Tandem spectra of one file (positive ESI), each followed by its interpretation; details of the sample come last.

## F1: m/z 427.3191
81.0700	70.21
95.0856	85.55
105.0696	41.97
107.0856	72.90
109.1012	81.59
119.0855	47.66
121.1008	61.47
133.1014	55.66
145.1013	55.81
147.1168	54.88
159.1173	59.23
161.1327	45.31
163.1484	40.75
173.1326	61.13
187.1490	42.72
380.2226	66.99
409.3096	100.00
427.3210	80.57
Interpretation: Precursor loses H2O to 409.3096. Small ions: 173.1326 C13H17+, 159.1173 C12H15+, 147.1168 C11H15+, 145.1013 C11H13+, 109.1012 C8H13+, 107.0856 C8H11+, 95.0856 C7H11+, 81.0700 C6H9+. No formula scored well. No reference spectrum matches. Retention 4.4 min.

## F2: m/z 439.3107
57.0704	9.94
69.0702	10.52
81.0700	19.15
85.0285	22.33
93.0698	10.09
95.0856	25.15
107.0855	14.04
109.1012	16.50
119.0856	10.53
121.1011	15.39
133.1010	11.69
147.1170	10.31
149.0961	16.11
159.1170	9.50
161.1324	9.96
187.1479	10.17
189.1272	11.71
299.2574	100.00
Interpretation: Small ions: 147.1170 C11H15+, 119.0856 C9H11+, 109.1012 C8H13+, 107.0855 C8H11+, 95.0856 C7H11+, 85.0285 C4H5O2+, 81.0700 C6H9+, 69.0702 C5H9+. No formula scored well. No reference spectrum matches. Retention 4.9 min.

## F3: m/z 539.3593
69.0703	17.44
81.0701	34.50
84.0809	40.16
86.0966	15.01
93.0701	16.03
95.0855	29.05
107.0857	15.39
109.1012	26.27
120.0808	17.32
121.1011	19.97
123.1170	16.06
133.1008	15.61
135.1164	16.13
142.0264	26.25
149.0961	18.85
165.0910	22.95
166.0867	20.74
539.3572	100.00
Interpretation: Small ions: 135.1164 C10H15+, 123.1170 C9H15+, 120.0808 C8H10N+, 109.1012 C8H13+, 95.0855 C7H11+, 84.0809 C5H10N+, 81.0701 C6H9+, 69.0703 C5H9+. Commonly read as 120.0808 (phenylalanine immonium), 84.0809 (lysine or pipecolate immonium), though other structures fit. No formula scored well. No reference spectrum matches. Retention 5.1 min.

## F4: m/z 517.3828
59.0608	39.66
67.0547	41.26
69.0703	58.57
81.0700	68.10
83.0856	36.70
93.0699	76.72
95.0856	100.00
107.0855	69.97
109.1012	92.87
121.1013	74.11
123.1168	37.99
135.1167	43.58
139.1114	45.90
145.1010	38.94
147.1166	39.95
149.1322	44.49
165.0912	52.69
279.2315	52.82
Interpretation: Small ions: 149.1322 C11H17+, 135.1167 C10H15+, 109.1012 C8H13+, 107.0855 C8H11+, 95.0856 C7H11+, 93.0699 C7H9+, 81.0700 C6H9+, 69.0703 C5H9+. Ranked ion formulas (unconfirmed): C27H53N2O7+ 0.09. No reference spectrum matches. Retention 5.1 min.

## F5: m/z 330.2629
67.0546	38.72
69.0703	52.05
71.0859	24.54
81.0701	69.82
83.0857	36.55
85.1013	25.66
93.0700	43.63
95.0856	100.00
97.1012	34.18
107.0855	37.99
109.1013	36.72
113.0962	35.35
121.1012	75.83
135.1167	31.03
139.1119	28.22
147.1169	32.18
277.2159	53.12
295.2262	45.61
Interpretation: Precursor loses H2O + NH3 to 295.2262. Tentatively CCCCCC1OC1CC1OC1CCCCCCCC(=O)O or a related isomer (C18H32O4, [M+NH4]+). Retention 5.0 min.
Structure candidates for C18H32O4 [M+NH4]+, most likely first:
CCCCCC1OC1CC1OC1CCCCCCCC(=O)O: 0.41
not listed: 0.59

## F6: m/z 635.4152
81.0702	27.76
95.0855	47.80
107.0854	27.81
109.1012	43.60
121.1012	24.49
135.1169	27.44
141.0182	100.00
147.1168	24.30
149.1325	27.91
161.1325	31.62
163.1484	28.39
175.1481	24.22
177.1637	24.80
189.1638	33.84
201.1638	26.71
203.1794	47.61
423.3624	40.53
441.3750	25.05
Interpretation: Likely formula C36H58O9 ([M+H]+, ion C36H59O9+). Retention 4.8 min.
Structure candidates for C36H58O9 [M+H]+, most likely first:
soyasapogenol B 3-O-beta-glucuronide, CC1(C)CC(O)C2(C)CCC3(C)C(=CCC4C5(C)CCC(OC6OC(C(=O)O)C(O)C(O)C6O)C(C)(CO)C5CCC43C)C2C1: 0.17
not listed: 0.83

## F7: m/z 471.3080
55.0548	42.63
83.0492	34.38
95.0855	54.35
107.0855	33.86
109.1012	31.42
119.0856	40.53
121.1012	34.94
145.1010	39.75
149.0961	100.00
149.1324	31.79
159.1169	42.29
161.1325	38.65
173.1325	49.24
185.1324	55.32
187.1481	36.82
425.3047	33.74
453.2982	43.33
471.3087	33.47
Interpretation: Precursor loses H2O to 453.2982, CH2O2 to 425.3047. Likely formula C29H42O5 ([M+H]+, ion C29H43O5+). A better scan would help confirm this. Retention 4.9 min.
Structure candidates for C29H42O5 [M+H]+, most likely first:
CC(=O)C1CCC2(C(=O)O)CCC3(C)C(CCC4C5(C)C=C(O)C(=O)C(C)(C)C5CCC43C)C12: 0.19
not listed: 0.81

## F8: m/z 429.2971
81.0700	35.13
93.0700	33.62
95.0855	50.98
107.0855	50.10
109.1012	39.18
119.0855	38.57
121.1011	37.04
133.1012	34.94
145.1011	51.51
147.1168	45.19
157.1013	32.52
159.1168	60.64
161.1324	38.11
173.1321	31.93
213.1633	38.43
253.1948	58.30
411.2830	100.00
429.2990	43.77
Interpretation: Ion formula C27H41O4+; adduct and structure open. A better scan would help confirm this. Retention 4.6 min.

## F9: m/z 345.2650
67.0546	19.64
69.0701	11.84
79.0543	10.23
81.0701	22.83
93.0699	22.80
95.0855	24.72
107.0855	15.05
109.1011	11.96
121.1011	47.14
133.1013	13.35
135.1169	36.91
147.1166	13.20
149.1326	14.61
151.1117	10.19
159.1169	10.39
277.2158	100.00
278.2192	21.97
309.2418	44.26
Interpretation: Tentatively the lipid FA 18:1;O3 methyl ester (C19H36O5, [M+H]+). Retention 5.0 min.

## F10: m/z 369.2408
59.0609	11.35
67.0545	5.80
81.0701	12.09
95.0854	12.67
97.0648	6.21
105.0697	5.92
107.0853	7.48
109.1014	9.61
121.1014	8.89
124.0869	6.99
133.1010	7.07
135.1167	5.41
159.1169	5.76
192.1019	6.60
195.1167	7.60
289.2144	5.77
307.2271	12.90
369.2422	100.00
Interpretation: Small ions: 159.1169 C12H15+, 109.1014 C8H13+, 107.0853 C8H11+, 105.0697 C8H9+, 95.0854 C7H11+, 81.0701 C6H9+, 67.0545 C5H7+, 59.0609 C2H7N2+. No formula scored well. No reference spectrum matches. Retention 5.1 min.

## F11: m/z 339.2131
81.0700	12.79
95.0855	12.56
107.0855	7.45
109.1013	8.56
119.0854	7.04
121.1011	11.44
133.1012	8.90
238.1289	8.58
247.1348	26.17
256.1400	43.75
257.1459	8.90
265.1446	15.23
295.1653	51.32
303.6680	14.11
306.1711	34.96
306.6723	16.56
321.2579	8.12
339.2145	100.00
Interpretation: Best ion formula, uncertain: C17H32NaO5+. This ion alone may not settle the call. Some main peaks are unassigned, so the spectrum may be mixed. Retention 4.6 min.

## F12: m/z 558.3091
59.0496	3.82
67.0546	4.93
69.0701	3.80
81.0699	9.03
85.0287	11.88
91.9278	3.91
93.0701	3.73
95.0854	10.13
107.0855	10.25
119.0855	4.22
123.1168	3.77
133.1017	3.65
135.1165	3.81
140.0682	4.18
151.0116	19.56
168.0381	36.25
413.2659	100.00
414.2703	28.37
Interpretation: Small ions: 107.0855 C8H11+, 95.0854 C7H11+, 85.0287 C4H5O2+, 81.0699 C6H9+. No formula scored well. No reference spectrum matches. Retention 4.8 min.

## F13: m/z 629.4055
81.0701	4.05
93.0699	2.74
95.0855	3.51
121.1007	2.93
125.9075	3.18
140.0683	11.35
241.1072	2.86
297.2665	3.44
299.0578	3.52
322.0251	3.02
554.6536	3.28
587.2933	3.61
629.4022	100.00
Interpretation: Best ion formula, uncertain: C35H58NaO8+. This ion alone may not settle the call. Retention 4.5 min.

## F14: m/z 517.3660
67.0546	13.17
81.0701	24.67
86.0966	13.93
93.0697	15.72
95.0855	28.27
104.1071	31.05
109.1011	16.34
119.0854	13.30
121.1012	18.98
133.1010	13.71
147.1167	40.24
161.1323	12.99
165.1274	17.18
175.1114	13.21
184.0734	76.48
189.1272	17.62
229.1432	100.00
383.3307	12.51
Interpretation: Small ions: 147.1167 C11H15+, 119.0854 C9H11+, 109.1011 C8H13+, 104.1071 C5H14NO+, 95.0855 C7H11+, 93.0697 C7H9+, 86.0966 C5H12N+, 81.0701 C6H9+. Commonly read as 104.1071 (choline), though other structures fit. Ranked ion formulas (unconfirmed): C27H53N2O5S+ 0.34. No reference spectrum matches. Retention 4.9 min.

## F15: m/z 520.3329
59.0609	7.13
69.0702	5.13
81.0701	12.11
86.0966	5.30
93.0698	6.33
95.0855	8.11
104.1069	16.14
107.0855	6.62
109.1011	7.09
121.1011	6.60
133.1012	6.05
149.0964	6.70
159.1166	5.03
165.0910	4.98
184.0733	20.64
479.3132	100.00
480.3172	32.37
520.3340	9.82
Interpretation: Small ions: 149.0964 C10H13O+, 109.1011 C8H13+, 107.0855 C8H11+, 104.1069 C5H14NO+, 95.0855 C7H11+, 93.0698 C7H9+, 81.0701 C6H9+, 59.0609 C2H7N2+. Commonly read as 104.1069 (choline), though other structures fit. No formula scored well. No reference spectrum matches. Retention 5.1 min.

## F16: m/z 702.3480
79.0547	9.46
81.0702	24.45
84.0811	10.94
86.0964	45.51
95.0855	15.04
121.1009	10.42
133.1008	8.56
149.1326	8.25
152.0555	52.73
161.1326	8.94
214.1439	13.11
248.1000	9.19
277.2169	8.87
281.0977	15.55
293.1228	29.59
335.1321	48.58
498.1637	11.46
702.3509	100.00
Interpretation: Small ions: 161.1326 C12H17+, 149.1326 C11H17+, 95.0855 C7H11+, 86.0964 C5H12N+, 84.0811 C5H10N+, 81.0702 C6H9+, 79.0547 C6H7+. Commonly read as 86.0964 (leucine or isoleucine immonium), 84.0811 (lysine or pipecolate immonium), though other structures fit. Ranked ion formulas (unconfirmed): C37H52NO12+ 0.24. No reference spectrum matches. Retention 5.0 min.

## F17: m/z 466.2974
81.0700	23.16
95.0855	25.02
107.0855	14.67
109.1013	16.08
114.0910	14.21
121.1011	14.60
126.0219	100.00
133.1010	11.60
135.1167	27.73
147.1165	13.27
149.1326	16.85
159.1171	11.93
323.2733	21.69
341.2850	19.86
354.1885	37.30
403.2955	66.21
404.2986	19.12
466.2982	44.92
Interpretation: Small ions: 159.1171 C12H15+, 149.1326 C11H17+, 147.1165 C11H15+, 135.1167 C10H15+, 109.1013 C8H13+, 107.0855 C8H11+, 95.0855 C7H11+, 81.0700 C6H9+. No formula scored well. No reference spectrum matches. Retention 4.6 min.

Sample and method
Source: Mus musculus
Instrument: Q Exactive
Preparation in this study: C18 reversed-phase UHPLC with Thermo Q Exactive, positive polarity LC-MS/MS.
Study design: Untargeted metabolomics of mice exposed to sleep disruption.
Strain: C57BL/6N
Treatment: sleep disruption (group not specified)
Method: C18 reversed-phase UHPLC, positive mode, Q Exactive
Dataset: ONR MouseStudy
